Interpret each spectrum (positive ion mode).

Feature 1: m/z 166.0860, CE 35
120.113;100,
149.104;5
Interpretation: Best ion formula, uncertain: C9H12NO2+. A better scan would help confirm this. Much of the strong signal is not assigned to this ion. tR 889 s.

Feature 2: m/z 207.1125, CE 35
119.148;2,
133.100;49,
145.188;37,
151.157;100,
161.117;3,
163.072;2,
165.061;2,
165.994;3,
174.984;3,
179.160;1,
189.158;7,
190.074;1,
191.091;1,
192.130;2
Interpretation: Best ion formula, uncertain: C11H15N2O2+. Another ion of the same compound would help confirm this. Much of the strong signal is not assigned to this ion. tR 891 s.

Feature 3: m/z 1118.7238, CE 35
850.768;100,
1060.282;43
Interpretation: Best ion formula, uncertain: C60H96N9O11+. Another ion of the same compound would help confirm this. (p = 0.75). tR 892 s.
Peak formulas, by exact mass: 850.768 C57H96N5+

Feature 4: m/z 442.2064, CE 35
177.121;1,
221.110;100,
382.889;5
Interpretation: Likely siloxane background ion. A better scan would help confirm this. (p = 0.93). tR 895 s.

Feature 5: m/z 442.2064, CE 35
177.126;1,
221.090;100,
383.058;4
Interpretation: Likely siloxane background ion. A better scan would help confirm this. (p = 0.93). tR 896 s.

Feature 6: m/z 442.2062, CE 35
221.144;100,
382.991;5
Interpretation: Likely siloxane background ion. A better scan would help confirm this. (p = 0.93). tR 898 s.

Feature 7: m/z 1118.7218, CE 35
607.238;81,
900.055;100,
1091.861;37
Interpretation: Best ion formula, uncertain: C60H96N9O11+. Another ion of the same compound would help confirm this. Much of the strong signal is not assigned to this ion. tR 898 s.

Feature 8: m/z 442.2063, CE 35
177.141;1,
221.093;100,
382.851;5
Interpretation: Likely siloxane background ion. A better scan would help confirm this. (p = 0.93). tR 899 s.

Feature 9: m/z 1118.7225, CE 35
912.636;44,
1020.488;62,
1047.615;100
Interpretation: Best ion formula, uncertain: C60H96N9O11+. Another ion of the same compound would help confirm this. Much of the strong signal is not assigned to this ion. tR 900 s.

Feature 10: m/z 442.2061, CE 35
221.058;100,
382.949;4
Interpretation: Likely siloxane background ion. A better scan would help confirm this. (p = 0.93). tR 901 s.

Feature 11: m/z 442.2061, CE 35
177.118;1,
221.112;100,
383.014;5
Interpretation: Likely siloxane background ion. A better scan would help confirm this. (p = 0.93). tR 904 s.

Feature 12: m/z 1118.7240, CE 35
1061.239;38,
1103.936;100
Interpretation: Best ion formula, uncertain: C60H96N9O11+. Another ion of the same compound would help confirm this. Much of the strong signal is not assigned to this ion. tR 905 s.

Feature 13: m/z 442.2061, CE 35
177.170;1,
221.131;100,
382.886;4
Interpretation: Likely siloxane background ion. A better scan would help confirm this. (p = 0.93). tR 906 s.

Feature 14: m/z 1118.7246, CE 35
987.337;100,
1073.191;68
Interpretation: Best ion formula, uncertain: C60H96N9O11+. Another ion of the same compound would help confirm this. Much of the strong signal is not assigned to this ion. tR 906 s.

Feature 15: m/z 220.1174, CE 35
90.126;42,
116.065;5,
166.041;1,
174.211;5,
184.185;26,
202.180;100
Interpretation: The ion is C9H18NO5+. A better scan would help confirm this. Much of the strong signal is not assigned to this ion. tR 908 s.

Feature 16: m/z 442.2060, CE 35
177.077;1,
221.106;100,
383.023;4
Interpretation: Likely siloxane background ion. A better scan would help confirm this. (p = 0.93). tR 908 s.

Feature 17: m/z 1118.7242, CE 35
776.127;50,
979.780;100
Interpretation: Best ion formula, uncertain: C60H96N9O11+. Another ion of the same compound would help confirm this. Much of the strong signal is not assigned to this ion. tR 910 s.

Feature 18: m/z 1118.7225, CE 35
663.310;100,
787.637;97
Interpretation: Best ion formula, uncertain: C60H96N9O11+. Another ion of the same compound would help confirm this. (p = 0.57). tR 913 s.

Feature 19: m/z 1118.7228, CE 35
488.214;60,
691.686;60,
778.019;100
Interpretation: Best ion formula, uncertain: C60H96N9O11+. Another ion of the same compound would help confirm this. (p = 0.76). tR 924 s.

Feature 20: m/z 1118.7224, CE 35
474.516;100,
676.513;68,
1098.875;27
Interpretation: Best ion formula, uncertain: C60H96N9O11+. Another ion of the same compound would help confirm this. (p = 0.75). tR 926 s.

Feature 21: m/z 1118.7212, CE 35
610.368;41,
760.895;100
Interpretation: Best ion formula, uncertain: C60H96N9O11+. Another ion of the same compound would help confirm this. Much of the strong signal is not assigned to this ion. tR 931 s.

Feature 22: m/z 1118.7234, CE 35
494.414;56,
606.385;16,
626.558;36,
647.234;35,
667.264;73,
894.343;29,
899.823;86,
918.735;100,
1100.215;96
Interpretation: Best ion formula, uncertain: C60H96N9O11+. Another ion of the same compound would help confirm this. (p = 0.72). tR 935 s.
Peak formulas, by exact mass: 647.234 C33H35N4O10+; 667.264 C33H39N4O11+

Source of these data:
Species named by the depositors: Brassica oleracea var. capitata
MS platform: LTQ-FT (Thermo Fisher Scientific)
Sample metadata: organism: Brassica oleracea var. capitata; tissue: leaf; cultivar: Teruyoshi
Title: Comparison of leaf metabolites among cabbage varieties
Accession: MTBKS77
